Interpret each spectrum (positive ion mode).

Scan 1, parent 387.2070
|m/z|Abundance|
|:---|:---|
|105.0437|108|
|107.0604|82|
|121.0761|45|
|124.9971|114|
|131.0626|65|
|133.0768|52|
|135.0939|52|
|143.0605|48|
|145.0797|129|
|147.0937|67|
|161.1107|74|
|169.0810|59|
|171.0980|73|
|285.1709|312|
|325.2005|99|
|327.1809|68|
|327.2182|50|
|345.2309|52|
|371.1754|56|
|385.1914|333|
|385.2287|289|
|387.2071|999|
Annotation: By mass alone: 107.0604 C6H7N2+. Retention time: 4.2 min.

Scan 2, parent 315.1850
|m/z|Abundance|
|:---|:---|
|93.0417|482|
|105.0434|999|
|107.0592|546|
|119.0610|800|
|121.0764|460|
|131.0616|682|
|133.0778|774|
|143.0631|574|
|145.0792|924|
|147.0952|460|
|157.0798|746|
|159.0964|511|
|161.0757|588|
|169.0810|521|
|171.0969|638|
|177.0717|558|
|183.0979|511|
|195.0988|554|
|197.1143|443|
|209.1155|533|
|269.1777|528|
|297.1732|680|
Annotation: Mass differences fit H2O to 297.1732. Retention time: 4.3 min.

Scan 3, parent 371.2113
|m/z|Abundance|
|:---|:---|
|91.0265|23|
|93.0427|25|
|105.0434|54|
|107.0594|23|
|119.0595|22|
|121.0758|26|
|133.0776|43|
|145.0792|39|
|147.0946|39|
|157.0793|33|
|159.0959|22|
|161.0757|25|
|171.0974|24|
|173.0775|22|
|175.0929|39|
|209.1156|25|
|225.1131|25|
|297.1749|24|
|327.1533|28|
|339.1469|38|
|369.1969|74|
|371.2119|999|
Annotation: Not annotated. Retention time: 4.1 min.

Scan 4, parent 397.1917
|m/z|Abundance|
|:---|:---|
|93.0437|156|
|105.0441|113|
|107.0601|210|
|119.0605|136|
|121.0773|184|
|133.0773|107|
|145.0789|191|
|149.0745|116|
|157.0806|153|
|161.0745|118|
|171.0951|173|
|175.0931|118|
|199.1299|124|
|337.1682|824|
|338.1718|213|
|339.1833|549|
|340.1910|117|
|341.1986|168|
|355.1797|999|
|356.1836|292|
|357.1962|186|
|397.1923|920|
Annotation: Mass differences fit C2H2O to 355.1797. By mass alone: 119.0605 C7H7N2+, 107.0601 C6H7N2+, 105.0441 C6H5N2+. Retention time: 4.2 min.

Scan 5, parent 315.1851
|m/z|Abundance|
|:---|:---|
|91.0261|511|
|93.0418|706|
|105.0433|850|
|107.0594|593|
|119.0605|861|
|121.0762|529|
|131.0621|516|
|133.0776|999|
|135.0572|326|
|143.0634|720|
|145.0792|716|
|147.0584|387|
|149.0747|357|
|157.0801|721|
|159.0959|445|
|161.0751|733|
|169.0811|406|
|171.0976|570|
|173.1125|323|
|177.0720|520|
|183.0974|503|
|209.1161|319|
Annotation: By mass alone: 119.0605 C7H7N2+. Retention time: 4.0 min.

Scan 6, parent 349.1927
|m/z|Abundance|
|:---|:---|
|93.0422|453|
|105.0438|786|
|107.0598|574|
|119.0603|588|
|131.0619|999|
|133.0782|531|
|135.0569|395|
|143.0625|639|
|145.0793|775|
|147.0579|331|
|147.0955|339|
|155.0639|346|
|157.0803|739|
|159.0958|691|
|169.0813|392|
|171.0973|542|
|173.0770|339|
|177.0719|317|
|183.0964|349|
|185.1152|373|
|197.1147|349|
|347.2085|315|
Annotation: By mass alone: 119.0603 C7H7N2+, 107.0598 C6H7N2+. Retention time: 4.0 min.

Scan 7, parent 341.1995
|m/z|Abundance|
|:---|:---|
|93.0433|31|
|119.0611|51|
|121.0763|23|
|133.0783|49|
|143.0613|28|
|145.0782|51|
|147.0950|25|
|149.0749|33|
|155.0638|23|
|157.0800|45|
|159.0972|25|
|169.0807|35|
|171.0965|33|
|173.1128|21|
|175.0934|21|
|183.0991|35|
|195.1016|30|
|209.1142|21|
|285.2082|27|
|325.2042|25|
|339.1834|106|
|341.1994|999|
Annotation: Unassigned. Retention time: 4.0 min.

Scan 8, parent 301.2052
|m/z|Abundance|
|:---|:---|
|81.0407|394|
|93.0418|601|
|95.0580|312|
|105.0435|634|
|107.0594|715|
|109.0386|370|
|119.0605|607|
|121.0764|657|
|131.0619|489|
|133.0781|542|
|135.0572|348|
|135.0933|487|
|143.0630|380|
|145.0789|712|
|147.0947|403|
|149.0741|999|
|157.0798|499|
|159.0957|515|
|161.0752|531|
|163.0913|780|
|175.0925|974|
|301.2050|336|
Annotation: Not annotated. Retention time: 4.2 min.

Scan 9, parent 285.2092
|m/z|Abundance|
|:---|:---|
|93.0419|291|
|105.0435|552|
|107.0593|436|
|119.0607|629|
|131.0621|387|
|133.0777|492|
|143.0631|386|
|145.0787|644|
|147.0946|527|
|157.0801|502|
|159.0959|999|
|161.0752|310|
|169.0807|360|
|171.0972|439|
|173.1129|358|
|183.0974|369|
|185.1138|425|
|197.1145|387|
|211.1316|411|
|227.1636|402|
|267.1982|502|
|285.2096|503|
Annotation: Mass differences fit H2O to 267.1982. By mass alone: 119.0607 C7H7N2+. Retention time: 4.1 min.

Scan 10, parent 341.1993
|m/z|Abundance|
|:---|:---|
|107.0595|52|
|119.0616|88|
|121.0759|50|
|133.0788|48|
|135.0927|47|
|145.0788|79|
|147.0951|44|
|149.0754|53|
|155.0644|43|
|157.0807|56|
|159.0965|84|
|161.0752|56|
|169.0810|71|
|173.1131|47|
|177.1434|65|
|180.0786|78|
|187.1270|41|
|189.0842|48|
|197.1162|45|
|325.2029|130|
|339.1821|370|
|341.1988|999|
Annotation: Unassigned. Retention time: 4.1 min.

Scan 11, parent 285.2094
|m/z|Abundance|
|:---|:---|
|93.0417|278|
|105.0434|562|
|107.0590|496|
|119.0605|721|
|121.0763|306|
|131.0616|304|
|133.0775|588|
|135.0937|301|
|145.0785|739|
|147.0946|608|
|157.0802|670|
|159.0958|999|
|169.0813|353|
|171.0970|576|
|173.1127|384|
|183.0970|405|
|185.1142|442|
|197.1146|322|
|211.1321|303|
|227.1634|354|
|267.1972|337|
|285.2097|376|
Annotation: Mass differences fit H2O to 267.1972. By mass alone: 119.0605 C7H7N2+. Retention time: 4.1 min.

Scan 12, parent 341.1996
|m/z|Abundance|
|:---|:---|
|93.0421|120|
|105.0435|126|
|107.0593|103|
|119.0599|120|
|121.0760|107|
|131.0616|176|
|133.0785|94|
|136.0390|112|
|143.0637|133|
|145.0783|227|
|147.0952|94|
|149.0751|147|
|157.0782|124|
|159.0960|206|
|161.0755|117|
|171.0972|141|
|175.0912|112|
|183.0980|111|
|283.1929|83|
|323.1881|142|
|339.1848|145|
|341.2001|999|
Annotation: Mass differences fit H2O to 323.1881. By mass alone: 119.0599 C7H7N2+. Retention time: 4.2 min.

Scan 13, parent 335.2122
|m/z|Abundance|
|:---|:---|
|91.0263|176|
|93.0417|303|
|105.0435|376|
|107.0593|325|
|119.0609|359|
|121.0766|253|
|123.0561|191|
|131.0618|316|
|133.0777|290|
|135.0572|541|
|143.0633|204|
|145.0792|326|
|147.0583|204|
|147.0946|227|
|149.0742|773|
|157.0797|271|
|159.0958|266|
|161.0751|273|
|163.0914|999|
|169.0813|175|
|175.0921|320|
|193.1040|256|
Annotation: By mass alone: 119.0609 C7H7N2+. Retention time: 4.3 min.

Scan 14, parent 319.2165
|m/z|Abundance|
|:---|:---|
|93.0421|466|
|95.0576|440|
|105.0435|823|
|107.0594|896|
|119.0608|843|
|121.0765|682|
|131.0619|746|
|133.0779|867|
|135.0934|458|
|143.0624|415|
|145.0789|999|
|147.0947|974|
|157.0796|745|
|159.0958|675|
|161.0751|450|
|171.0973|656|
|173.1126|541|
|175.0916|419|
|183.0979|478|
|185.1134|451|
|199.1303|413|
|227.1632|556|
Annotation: By mass alone: 119.0608 C7H7N2+. Retention time: 4.4 min.

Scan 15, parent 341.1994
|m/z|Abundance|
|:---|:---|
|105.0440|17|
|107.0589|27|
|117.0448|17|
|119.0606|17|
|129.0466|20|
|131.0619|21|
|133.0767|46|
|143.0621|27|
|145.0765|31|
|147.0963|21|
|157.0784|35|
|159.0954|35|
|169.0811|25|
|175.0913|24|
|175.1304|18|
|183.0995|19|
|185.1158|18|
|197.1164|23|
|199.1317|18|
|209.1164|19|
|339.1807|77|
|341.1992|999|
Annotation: By mass alone: 119.0606 C7H7N2+, 117.0448 C7H5N2+. Retention time: 4.0 min.

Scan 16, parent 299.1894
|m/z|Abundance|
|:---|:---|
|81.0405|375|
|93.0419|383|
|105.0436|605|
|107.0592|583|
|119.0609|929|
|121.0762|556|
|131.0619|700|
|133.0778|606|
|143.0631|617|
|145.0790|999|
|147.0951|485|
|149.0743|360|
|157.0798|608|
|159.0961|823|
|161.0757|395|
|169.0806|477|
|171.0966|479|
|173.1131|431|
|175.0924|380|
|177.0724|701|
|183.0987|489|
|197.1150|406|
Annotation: Unassigned. Retention time: 4.0 min.

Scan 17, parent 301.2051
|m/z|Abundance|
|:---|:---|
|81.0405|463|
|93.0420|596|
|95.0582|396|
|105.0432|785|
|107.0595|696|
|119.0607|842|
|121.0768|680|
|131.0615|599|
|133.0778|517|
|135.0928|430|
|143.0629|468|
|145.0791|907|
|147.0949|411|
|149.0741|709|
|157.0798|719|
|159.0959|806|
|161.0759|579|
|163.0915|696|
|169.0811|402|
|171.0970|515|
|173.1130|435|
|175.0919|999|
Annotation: Unknown. Retention time: 4.2 min.

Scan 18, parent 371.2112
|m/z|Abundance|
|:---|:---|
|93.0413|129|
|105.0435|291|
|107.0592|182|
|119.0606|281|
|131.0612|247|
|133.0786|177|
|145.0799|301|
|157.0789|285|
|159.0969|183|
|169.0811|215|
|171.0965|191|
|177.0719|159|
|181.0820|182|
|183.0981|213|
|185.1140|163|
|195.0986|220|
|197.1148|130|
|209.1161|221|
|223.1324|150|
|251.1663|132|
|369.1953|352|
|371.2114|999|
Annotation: By mass alone: 119.0606 C7H7N2+. Retention time: 4.3 min.

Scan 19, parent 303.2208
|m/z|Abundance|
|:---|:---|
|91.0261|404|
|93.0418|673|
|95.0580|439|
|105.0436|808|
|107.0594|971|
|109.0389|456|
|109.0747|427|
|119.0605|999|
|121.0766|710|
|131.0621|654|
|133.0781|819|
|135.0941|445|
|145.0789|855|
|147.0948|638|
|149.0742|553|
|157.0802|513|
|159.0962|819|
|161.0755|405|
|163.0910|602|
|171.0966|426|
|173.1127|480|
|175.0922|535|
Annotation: Unassigned. Retention time: 4.1 min.

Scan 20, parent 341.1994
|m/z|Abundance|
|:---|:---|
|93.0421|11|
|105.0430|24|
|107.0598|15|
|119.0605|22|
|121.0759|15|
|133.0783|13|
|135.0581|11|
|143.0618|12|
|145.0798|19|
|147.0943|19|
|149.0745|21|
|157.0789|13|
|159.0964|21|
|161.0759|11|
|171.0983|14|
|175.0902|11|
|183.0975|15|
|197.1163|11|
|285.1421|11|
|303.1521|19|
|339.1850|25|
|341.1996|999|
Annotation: By mass alone: 119.0605 C7H7N2+, 107.0598 C6H7N2+. Retention time: 4.2 min.

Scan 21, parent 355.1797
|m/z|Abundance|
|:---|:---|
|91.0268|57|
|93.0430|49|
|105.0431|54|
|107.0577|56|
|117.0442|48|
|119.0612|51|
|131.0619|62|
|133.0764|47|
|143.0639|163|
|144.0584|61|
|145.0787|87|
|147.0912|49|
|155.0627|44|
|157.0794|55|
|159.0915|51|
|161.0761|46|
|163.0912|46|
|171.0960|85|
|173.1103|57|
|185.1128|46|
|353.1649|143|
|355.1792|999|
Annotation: By mass alone: 147.0912 C9H11N2+, 117.0442 C7H5N2+. Retention time: 4.0 min.

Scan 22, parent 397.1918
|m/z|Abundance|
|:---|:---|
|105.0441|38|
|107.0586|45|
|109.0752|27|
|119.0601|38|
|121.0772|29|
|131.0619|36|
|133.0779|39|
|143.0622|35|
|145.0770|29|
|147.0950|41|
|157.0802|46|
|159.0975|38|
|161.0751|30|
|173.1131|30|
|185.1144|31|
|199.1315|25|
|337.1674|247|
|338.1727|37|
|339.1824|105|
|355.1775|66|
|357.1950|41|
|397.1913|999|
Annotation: By mass alone: 119.0601 C7H7N2+, 105.0441 C6H5N2+. Retention time: 4.1 min.

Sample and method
Sample origin: Sarcophyton glaucum
Acquired on: maXis
Study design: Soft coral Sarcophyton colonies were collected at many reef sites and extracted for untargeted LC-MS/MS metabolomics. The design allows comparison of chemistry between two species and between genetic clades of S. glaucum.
This injection: extract: dichloromethane-methanol (1:1); method: C18 reverse phase, ESI positive, maXis; genotype: clade D; latitude and longitude as deposited: 7.21 N, 134.38 E; material: soft coral tissue, dried
Title: Sarcophyton coral samples from Palau
